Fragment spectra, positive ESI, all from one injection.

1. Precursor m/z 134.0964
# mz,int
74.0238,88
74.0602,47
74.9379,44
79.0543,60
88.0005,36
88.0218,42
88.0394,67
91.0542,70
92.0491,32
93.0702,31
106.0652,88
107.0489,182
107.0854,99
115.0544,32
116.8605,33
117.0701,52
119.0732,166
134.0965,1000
Ion formula C9H12N+; adduct and structure open. Retention 60 s.
Peaks:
  79.0543 = C6H7+ loss of C3H5N
  91.0542 = C7H7+ loss of C2H5N
  92.0491 = C6H6N+ loss of C3H6
  93.0702 = C7H9+ loss of C2H3N
  106.0652 = C7H8N+ loss of C2H4
  107.0854 = C8H11+ loss of HCN
  117.0701 = C9H9+ loss of NH3
  119.0732 = C8H9N+•
  134.0965 = C9H12N+ (precursor)
Structure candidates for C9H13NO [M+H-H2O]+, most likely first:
  4-Hydroxyamphetamine, CC(N)Cc1ccc(O)cc1 22%
  Gepefrine, CC(N)Cc1cccc(O)c1 7%
  4-(1-aminopropyl)phenol, CCC(N)c1ccc(O)cc1 6%
  Cathine, CC(N)C(O)c1ccccc1 5%
  none of these 60%

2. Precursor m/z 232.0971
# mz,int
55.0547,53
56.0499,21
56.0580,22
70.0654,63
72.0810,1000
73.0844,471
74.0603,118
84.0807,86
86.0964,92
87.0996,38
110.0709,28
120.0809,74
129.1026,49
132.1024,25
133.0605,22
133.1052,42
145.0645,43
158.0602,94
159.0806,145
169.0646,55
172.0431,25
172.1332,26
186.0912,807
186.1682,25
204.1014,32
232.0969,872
Ion formula C13H14NO3+; adduct and structure open. Retention 60 s.

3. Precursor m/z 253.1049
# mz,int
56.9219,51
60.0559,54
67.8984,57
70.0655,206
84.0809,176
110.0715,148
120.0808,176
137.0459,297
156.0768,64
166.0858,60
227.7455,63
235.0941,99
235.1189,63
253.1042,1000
Precursor loses H2O to 235.0941. Ranked ion formulas (unconfirmed): C9H13N6O3+, score 0.78. If right, neutral C9H12N6O3, [M+H]+. Assuming C9H13N6O3+: fragments: 235.0941 C9H11N6O2+, 156.0768 C6H10N3O2+, 137.0459 C5H5N4O+, 110.0715 C5H8N3+, 84.0809 C5H10N+, 70.0655 C4H8N+. Retention 62 s.

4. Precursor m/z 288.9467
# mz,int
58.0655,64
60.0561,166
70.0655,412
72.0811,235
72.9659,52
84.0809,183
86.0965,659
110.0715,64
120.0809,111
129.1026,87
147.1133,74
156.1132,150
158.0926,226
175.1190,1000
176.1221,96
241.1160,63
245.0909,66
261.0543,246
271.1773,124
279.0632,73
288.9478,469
Fragments with one fitting formula: 86.0965 C5H12N+, 84.0809 C5H10N+, 72.0811 C4H10N+, 70.0655 C4H8N+, 58.0655 C3H8N+. Retention 62 s.

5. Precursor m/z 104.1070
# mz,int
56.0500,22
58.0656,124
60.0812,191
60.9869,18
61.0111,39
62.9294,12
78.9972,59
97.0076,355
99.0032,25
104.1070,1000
Ion formula C5H14NO+; adduct and structure open. Retention 63 s.

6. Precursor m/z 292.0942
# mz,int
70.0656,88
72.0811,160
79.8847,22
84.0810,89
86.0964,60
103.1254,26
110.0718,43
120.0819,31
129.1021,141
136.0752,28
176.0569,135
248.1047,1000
Best ion formula, uncertain: C16H15NNaO3+. This ion alone may not settle the call. Retention 64 s.
Peaks:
  70.0656 = C4H8N+
  72.0811 = C4H10N+
  84.0810 = C5H10N+
  248.1047 = C15H15NNaO+ loss of CO2

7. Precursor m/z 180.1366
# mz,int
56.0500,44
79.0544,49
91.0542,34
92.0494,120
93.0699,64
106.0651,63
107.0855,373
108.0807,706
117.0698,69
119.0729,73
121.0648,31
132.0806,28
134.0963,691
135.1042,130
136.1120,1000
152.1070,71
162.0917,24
Fragments with one fitting formula: 152.1070 C9H14NO+, 136.1120 C9H14N+, 134.0963 C9H12N+, 108.0807 C7H10N+, 107.0855 C8H11+, 106.0651 C7H8N+, 93.0699 C7H9+, 92.0494 C6H6N+. Retention 64 s.

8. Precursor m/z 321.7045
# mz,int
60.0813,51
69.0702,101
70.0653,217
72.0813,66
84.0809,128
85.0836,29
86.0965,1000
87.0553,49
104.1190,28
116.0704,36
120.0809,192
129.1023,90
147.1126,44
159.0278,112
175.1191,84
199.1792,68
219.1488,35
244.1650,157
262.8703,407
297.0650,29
Fragments with one fitting formula: 120.0809 C8H10N+, 86.0965 C5H12N+, 84.0809 C5H10N+, 72.0813 C4H10N+, 70.0653 C4H8N+, 69.0702 C5H9+, 60.0813 C3H10N+. Retention 64 s.

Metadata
Source given for the study: environmental samples
MS platform: Q Exactive
Study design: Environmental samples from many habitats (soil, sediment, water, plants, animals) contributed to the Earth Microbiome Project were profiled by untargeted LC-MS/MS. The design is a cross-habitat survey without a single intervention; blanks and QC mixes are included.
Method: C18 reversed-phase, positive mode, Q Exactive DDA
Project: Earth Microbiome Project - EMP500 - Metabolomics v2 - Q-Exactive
